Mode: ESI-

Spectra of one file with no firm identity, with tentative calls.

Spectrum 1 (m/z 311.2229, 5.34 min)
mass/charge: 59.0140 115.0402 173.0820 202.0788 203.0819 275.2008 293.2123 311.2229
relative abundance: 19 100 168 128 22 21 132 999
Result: Tentatively the lipid FA 18:2;O2 (C18H32O4, [M-H]-). Confidence 0.70.
Annotated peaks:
- 311.2229 = C18H31O4- (precursor)
- 293.2123 = C18H29O3- (H2O lost)
- 275.2008 = C18H27O2- (2 H2O lost)
- 173.0820 = C8H13O4-
- 115.0402 = C5H7O3-
- 59.0140 = C2H3O2-

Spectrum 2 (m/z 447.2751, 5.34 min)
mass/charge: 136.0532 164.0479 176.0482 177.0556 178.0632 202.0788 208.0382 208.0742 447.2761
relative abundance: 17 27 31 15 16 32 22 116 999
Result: Tentatively COC(=O)C1=C(C)C(C)(CC=C(C)CCC=C(C)CCC(O)C(C)(C)O)C(=O)C(C)=C1O (C26H40O6, [M-H]-). Confidence 0.52.
Candidates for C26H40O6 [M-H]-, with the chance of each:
- COC(=O)C1=C(C)C(C)(CC=C(C)CCC=C(C)CCC(O)C(C)(C)O)C(=O)C(C)=C1O: 52%
- COC(=O)C1=C(C)C(C)(CC=C(C)CCC2C(C)(O)CCC(O)C2(C)C)C(=O)C(C)=C1O: 7%
- not listed: 41%
Annotated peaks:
- 447.2761 = C26H39O6- (precursor)
- 208.0742 = C11H12O4-•
- 208.0382 = C10H8O5-•
- 178.0632 = C10H10O3-•
- 177.0556 = C10H9O3-
- 176.0482 = C10H8O3-•
- 164.0479 = C9H8O3-•
- 136.0532 = C8H8O2-•

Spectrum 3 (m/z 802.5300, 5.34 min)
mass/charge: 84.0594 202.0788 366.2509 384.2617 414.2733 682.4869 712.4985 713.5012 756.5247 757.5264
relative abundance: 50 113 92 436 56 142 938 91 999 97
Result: Best ion formula, uncertain: C38H72N7O11-. Confidence 0.89.
Annotated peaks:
- 756.5247 = C37H70N7O9- (CH2O2 lost)
- 712.4985 = C35H66N7O8- (C3H6O3 lost)
- 384.2617 = C18H34N5O4-
- 366.2509 = C18H32N5O3-

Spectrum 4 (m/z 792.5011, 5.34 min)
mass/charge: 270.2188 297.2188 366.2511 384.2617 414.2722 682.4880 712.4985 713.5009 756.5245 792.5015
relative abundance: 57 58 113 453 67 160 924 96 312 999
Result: C37H71ClN7O9-; most likely C37H71N7O9 as [M+Cl]-. No structure assigned. This ion alone may not settle the call. Confidence 0.76.
Annotated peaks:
- 792.5015 = C37H71ClN7O9- (precursor)
- 756.5245 = C37H70N7O9- (HCl lost)
- 414.2722 = C19H36N5O5-
- 384.2617 = C18H34N5O4-
- 366.2511 = C18H32N5O3-
- 297.2188 = C16H29N2O3-
- 270.2188 = C14H28N3O2-

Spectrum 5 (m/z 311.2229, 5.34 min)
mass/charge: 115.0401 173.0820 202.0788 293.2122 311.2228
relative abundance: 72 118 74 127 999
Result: Tentatively the lipid FA 18:2;O2 (C18H32O4, [M-H]-). Confidence 0.70.
Annotated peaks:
- 311.2228 = C18H31O4- (precursor)
- 293.2122 = C18H29O3- (H2O lost)
- 173.0820 = C8H13O4-
- 115.0401 = C5H7O3-

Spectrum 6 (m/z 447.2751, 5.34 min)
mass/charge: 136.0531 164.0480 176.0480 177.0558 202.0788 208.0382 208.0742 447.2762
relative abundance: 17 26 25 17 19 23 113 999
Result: Tentatively COC(=O)C1=C(C)C(C)(CC=C(C)CCC=C(C)CCC(O)C(C)(C)O)C(=O)C(C)=C1O (C26H40O6, [M-H]-). Confidence 0.52.
Candidates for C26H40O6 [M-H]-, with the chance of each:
- COC(=O)C1=C(C)C(C)(CC=C(C)CCC=C(C)CCC(O)C(C)(C)O)C(=O)C(C)=C1O: 52%
- COC(=O)C1=C(C)C(C)(CC=C(C)CCC2C(C)(O)CCC(O)C2(C)C)C(=O)C(C)=C1O: 7%
- not listed: 41%
Annotated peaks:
- 447.2762 = C26H39O6- (precursor)
- 208.0742 = C11H12O4-•
- 208.0382 = C10H8O5-•
- 177.0558 = C10H9O3-
- 176.0480 = C10H8O3-•
- 164.0480 = C9H8O3-•
- 136.0531 = C8H8O2-•

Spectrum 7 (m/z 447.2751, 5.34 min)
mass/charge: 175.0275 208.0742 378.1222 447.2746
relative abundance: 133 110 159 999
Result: Best ion formula, uncertain: C26H39O6-.

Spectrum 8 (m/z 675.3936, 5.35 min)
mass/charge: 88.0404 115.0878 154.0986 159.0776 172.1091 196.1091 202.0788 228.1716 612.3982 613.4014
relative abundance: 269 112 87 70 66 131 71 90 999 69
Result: Formula candidates: C30H55N6O11- (score 0.83, explains 94%). Assuming C30H55N6O11-: peaks explained: 228.1716 C11H22N3O2-, 196.1091 C9H14N3O2-, 172.1091 C7H14N3O2-, 159.0776 C6H11N2O3-, 154.0986 C7H12N3O-, 115.0878 C5H11N2O-, 88.0404 C3H6NO2-.

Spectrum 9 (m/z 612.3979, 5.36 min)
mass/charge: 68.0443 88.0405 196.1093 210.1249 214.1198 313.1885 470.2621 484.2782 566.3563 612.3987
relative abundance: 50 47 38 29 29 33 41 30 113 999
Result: C30H54N5O8-; most likely C30H55N5O8 as [M-H]-. No structure assigned. Confidence 0.79.
Annotated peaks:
- 612.3987 = C30H54N5O8- (precursor)
- 566.3563 = C28H48N5O7- (C2H6O lost)
- 484.2782 = C22H38N5O7-
- 470.2621 = C21H36N5O7-
- 313.1885 = C14H25N4O4-
- 214.1198 = C9H16N3O3-
- 210.1249 = C10H16N3O2-
- 196.1093 = C9H14N3O2-
- 88.0405 = C3H6NO2-

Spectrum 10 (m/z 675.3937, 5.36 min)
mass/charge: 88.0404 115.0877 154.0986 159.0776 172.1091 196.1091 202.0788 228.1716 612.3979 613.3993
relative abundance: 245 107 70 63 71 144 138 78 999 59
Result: Formula candidates: C30H55N6O11- (score 0.74, explains 95%). Assuming C30H55N6O11-: fragment formulas: 228.1716 C11H22N3O2-, 196.1091 C9H14N3O2-, 172.1091 C7H14N3O2-, 159.0776 C6H11N2O3-, 154.0986 C7H12N3O-, 115.0877 C5H11N2O-, 88.0404 C3H6NO2-.

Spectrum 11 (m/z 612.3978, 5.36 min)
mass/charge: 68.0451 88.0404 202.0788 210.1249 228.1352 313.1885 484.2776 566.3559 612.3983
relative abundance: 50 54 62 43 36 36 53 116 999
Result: C30H54N5O8-; most likely C30H55N5O8 as [M-H]-. No structure assigned. A better scan would help confirm this. Confidence 0.75.
Annotated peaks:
- 612.3983 = C30H54N5O8- (precursor)
- 566.3559 = C28H48N5O7- (C2H6O lost)
- 484.2776 = C22H38N5O7-
- 313.1885 = C14H25N4O4-
- 228.1352 = C10H18N3O3-
- 210.1249 = C10H16N3O2-
- 88.0404 = C3H6NO2-

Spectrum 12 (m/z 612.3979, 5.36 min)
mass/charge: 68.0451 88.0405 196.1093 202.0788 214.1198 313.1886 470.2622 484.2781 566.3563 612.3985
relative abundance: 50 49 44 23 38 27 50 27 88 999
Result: C30H54N5O8-; most likely C30H55N5O8 as [M-H]-. No structure assigned. Confidence 0.78.
Annotated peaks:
- 612.3985 = C30H54N5O8- (precursor)
- 566.3563 = C28H48N5O7- (C2H6O lost)
- 484.2781 = C22H38N5O7-
- 470.2622 = C21H36N5O7-
- 313.1886 = C14H25N4O4-
- 214.1198 = C9H16N3O3-
- 196.1093 = C9H14N3O2-
- 88.0405 = C3H6NO2-

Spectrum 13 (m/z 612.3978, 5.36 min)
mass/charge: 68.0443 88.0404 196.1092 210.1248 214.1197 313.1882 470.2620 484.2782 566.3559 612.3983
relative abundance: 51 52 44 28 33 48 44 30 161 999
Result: C30H54N5O8-; most likely C30H55N5O8 as [M-H]-. No structure assigned. Confidence 0.79.
Annotated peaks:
- 612.3983 = C30H54N5O8- (precursor)
- 566.3559 = C28H48N5O7- (C2H6O lost)
- 484.2782 = C22H38N5O7-
- 470.2620 = C21H36N5O7-
- 313.1882 = C14H25N4O4-
- 214.1197 = C9H16N3O3-
- 210.1248 = C10H16N3O2-
- 196.1092 = C9H14N3O2-
- 88.0404 = C3H6NO2-

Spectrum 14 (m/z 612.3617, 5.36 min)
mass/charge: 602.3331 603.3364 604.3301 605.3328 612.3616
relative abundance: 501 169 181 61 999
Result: Best ion formula, uncertain: C29H50N5O9-. A better scan would help confirm this.

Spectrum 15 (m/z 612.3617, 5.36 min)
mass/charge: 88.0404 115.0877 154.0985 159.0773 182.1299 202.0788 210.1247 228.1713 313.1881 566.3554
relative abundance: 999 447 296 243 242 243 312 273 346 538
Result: Best ion formula, uncertain: C29H50N5O9-. Confidence 0.72.
Annotated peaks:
- 566.3554 = C28H48N5O7- (CH2O2 lost)
- 313.1881 = C14H25N4O4-
- 228.1713 = C11H22N3O2-
- 210.1247 = C10H16N3O2-
- 182.1299 = C9H16N3O-
- 159.0773 = C6H11N2O3-
- 154.0985 = C7H12N3O-
- 115.0877 = C5H11N2O-
- 88.0404 = C3H6NO2-

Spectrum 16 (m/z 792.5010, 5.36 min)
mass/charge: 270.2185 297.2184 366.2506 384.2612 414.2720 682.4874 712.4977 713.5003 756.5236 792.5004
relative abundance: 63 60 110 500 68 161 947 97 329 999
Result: C37H71ClN7O9-; most likely C37H71N7O9 as [M+Cl]-. No structure assigned. This ion alone may not settle the call. Confidence 0.81.
Annotated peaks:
- 792.5004 = C37H71ClN7O9- (precursor)
- 756.5236 = C37H70N7O9- (HCl lost)
- 270.2185 = C14H28N3O2-

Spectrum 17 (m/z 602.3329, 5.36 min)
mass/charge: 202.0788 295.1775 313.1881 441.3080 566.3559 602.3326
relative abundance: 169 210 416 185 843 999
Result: Best ion formula, uncertain: C28H49ClN5O7-. Confidence 0.66.
Annotated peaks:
- 602.3326 = C28H49ClN5O7- (precursor)
- 566.3559 = C28H48N5O7- (HCl lost)
- 441.3080 = C22H41N4O5-
- 313.1881 = C14H25N4O4-
- 295.1775 = C14H23N4O3-

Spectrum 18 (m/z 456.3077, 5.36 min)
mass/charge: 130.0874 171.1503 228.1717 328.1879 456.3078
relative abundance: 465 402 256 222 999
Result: C23H42N3O6-; most likely C23H43N3O6 as [M-H]-. No structure assigned. A better scan would help confirm this. Confidence 0.80.
Annotated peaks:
- 456.3078 = C23H42N3O6- (precursor)
- 328.1879 = C15H26N3O5-
- 228.1717 = C11H22N3O2-
- 171.1503 = C9H19N2O-
- 130.0874 = C6H12NO2-

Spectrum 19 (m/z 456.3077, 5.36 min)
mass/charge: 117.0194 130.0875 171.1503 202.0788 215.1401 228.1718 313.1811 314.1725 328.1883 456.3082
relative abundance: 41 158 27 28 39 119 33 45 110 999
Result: C23H42N3O6-; most likely C23H43N3O6 as [M-H]-. No structure assigned. Confidence 0.82.
Annotated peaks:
- 456.3082 = C23H42N3O6- (precursor)
- 328.1883 = C15H26N3O5-
- 314.1725 = C14H24N3O5-
- 313.1811 = C20H25O3-
- 228.1718 = C11H22N3O2-
- 215.1401 = C10H19N2O3-
- 171.1503 = C9H19N2O-
- 130.0875 = C6H12NO2-
- 117.0194 = C4H5O4-

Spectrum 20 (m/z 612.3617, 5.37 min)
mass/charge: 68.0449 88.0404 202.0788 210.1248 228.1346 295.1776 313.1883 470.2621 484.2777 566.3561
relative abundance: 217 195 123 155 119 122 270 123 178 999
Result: Best ion formula, uncertain: C29H50N5O9-. Likely class: Peptidomimetics. Confidence 0.83.
Annotated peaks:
- 566.3561 = C28H48N5O7- (CH2O2 lost)
- 484.2777 = C22H38N5O7-
- 470.2621 = C21H36N5O7-
- 313.1883 = C14H25N4O4-
- 295.1776 = C14H23N4O3-
- 228.1346 = C10H18N3O3-
- 210.1248 = C10H16N3O2-
- 88.0404 = C3H6NO2-

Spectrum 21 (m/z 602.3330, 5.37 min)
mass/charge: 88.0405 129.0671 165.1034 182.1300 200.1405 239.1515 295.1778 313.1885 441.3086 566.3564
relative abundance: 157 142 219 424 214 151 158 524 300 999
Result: Best ion formula, uncertain: C28H49ClN5O7-. Confidence 0.66.
Annotated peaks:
- 566.3564 = C28H48N5O7- (HCl lost)
- 441.3086 = C22H41N4O5-
- 313.1885 = C14H25N4O4-
- 295.1778 = C14H23N4O3-
- 239.1515 = C11H19N4O2-
- 200.1405 = C9H18N3O2-
- 182.1300 = C9H16N3O-
- 165.1034 = C9H13N2O-
- 129.0671 = C5H9N2O2-
- 88.0405 = C3H6NO2-

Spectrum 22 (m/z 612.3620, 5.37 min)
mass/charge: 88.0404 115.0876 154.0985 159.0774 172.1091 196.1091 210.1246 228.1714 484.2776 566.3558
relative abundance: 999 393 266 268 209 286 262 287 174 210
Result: Best ion formula, uncertain: C29H50N5O9-. Confidence 0.72.
Annotated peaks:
- 566.3558 = C28H48N5O7- (CH2O2 lost)
- 484.2776 = C22H38N5O7-
- 228.1714 = C11H22N3O2-
- 210.1246 = C10H16N3O2-
- 196.1091 = C9H14N3O2-
- 172.1091 = C7H14N3O2-
- 159.0774 = C6H11N2O3-
- 154.0985 = C7H12N3O-
- 115.0876 = C5H11N2O-
- 88.0404 = C3H6NO2-

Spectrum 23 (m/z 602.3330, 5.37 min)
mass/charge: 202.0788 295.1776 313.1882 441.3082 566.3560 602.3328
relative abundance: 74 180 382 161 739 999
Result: Best ion formula, uncertain: C28H49ClN5O7-. Confidence 0.66.
Annotated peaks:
- 602.3328 = C28H49ClN5O7- (precursor)
- 566.3560 = C28H48N5O7- (HCl lost)
- 441.3082 = C22H41N4O5-
- 313.1882 = C14H25N4O4-
- 295.1776 = C14H23N4O3-

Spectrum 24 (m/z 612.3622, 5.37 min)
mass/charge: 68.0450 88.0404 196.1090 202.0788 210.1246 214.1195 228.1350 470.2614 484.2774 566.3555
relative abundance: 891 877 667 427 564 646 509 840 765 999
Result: Best ion formula, uncertain: C29H50N5O9-. Confidence 0.83.
Annotated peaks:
- 566.3555 = C28H48N5O7- (CH2O2 lost)
- 484.2774 = C22H38N5O7-
- 470.2614 = C21H36N5O7-
- 228.1350 = C10H18N3O3-
- 214.1195 = C9H16N3O3-
- 210.1246 = C10H16N3O2-
- 196.1090 = C9H14N3O2-
- 88.0404 = C3H6NO2-

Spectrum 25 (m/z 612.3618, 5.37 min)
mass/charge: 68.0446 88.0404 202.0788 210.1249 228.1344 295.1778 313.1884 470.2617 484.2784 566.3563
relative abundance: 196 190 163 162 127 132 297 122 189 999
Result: Best ion formula, uncertain: C29H50N5O9-. Likely class: Peptidomimetics. Confidence 0.83.
Annotated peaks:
- 566.3563 = C28H48N5O7- (CH2O2 lost)
- 484.2784 = C22H38N5O7-
- 470.2617 = C21H36N5O7-
- 313.1884 = C14H25N4O4-
- 295.1778 = C14H23N4O3-
- 228.1344 = C10H18N3O3-
- 210.1249 = C10H16N3O2-
- 88.0404 = C3H6NO2-

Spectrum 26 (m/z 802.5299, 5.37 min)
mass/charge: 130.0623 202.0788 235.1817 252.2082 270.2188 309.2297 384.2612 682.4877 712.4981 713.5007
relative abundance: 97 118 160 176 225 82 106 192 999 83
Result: Best ion formula, uncertain: C38H72N7O11-. A better scan would help confirm this. Confidence 0.87.
Annotated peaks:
- 712.4981 = C35H66N7O8- (C3H6O3 lost)
- 309.2297 = C16H29N4O2-
- 270.2188 = C14H28N3O2-
- 252.2082 = C14H26N3O-
- 235.1817 = C14H23N2O-
- 130.0623 = C4H8N3O2-

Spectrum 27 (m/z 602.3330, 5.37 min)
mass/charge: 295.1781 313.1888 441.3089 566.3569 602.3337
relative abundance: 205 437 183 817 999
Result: Best ion formula, uncertain: C28H49ClN5O7-. Confidence 0.66.
Annotated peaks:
- 602.3337 = C28H49ClN5O7- (precursor)
- 566.3569 = C28H48N5O7- (HCl lost)
- 313.1888 = C14H25N4O4-
- 295.1781 = C14H23N4O3-

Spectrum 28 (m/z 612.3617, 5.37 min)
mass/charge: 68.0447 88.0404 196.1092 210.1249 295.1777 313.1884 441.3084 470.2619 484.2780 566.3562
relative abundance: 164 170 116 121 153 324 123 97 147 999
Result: Best ion formula, uncertain: C29H50N5O9-. Likely class: Peptidomimetics. Confidence 0.83.
Annotated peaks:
- 566.3562 = C28H48N5O7- (CH2O2 lost)
- 484.2780 = C22H38N5O7-
- 470.2619 = C21H36N5O7-
- 441.3084 = C22H41N4O5-
- 313.1884 = C14H25N4O4-
- 295.1777 = C14H23N4O3-
- 210.1249 = C10H16N3O2-
- 196.1092 = C9H14N3O2-
- 88.0404 = C3H6NO2-

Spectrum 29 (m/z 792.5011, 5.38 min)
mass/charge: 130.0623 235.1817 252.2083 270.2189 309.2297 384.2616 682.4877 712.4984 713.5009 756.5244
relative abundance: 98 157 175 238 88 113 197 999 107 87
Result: C37H71ClN7O9-; most likely C37H71N7O9 as [M+Cl]-. No structure assigned. This ion alone may not settle the call. Confidence 0.80.
Annotated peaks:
- 756.5244 = C37H70N7O9- (HCl lost)
- 384.2616 = C18H34N5O4-
- 309.2297 = C16H29N4O2-
- 270.2189 = C14H28N3O2-
- 252.2083 = C14H26N3O-
- 235.1817 = C14H23N2O-
- 130.0623 = C4H8N3O2-

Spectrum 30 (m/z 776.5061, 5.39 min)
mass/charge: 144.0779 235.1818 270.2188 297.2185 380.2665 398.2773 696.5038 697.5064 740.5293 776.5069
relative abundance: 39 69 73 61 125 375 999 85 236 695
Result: Best ion formula, uncertain: C37H71ClN7O8-. Confidence 0.68.
Candidates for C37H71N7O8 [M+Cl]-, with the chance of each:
- Aspercryptin A2, CCCCCCCCCCC(CO)NC(=O)C(CC(N)=O)NC(=O)C(CCCCCC)NC(=O)C(NC(=O)C(NC(=O)C(C)N)C(C)O)C(C)CC: 45%
- not listed: 55%
Annotated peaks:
- 776.5069 = C37H71ClN7O8- (precursor)
- 740.5293 = C37H70N7O8- (HCl lost)
- 398.2773 = C19H36N5O4-
- 297.2185 = C16H29N2O3-
- 270.2188 = C14H28N3O2-
- 235.1818 = C14H23N2O-

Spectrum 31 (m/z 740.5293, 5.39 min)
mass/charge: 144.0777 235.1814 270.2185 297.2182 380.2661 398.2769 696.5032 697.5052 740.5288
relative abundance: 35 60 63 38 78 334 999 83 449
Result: Tentatively Aspercryptin A2, CCCCCCCCCCC(CO)NC(=O)C(CC(N)=O)NC(=O)C(CCCCCC)NC(=O)C(NC(=O)C(NC(=O)C(C)N)C(C)O)C(C)CC or a related isomer (C37H71N7O8, [M-H]-). Confidence 0.68.
Candidates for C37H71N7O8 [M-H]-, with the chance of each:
- Aspercryptin A2, CCCCCCCCCCC(CO)NC(=O)C(CC(N)=O)NC(=O)C(CCCCCC)NC(=O)C(NC(=O)C(NC(=O)C(C)N)C(C)O)C(C)CC: 68%
- not listed: 32%
Annotated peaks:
- 740.5288 = C37H70N7O8- (precursor)
- 696.5032 = C35H66N7O7- (C2H4O lost)
- 270.2185 = C14H28N3O2-
- 235.1814 = C14H23N2O-

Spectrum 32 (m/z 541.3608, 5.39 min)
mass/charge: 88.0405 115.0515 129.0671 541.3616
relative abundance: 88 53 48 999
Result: C27H49N4O7-; most likely C27H50N4O7 as [M-H]-. No structure assigned. A better scan would help confirm this. Confidence 0.90.
Annotated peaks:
- 541.3616 = C27H49N4O7- (precursor)
- 129.0671 = C5H9N2O2-
- 115.0515 = C4H7N2O2-
- 88.0405 = C3H6NO2-

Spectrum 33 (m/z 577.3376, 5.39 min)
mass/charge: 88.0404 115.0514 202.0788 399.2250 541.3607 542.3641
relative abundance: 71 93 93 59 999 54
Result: C27H50ClN4O7-; most likely C27H50N4O7 as [M+Cl]-. No structure assigned. This ion alone may not settle the call. Confidence 0.89.
Annotated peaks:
- 541.3607 = C27H49N4O7- (HCl lost)
- 399.2250 = C18H31N4O6-
- 115.0514 = C4H7N2O2-
- 88.0404 = C3H6NO2-

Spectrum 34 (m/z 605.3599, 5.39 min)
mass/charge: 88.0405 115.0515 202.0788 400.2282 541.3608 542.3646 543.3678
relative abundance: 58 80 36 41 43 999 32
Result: Small ions: 115.0515 C4H7N2O2-, 88.0405 C3H6NO2-.
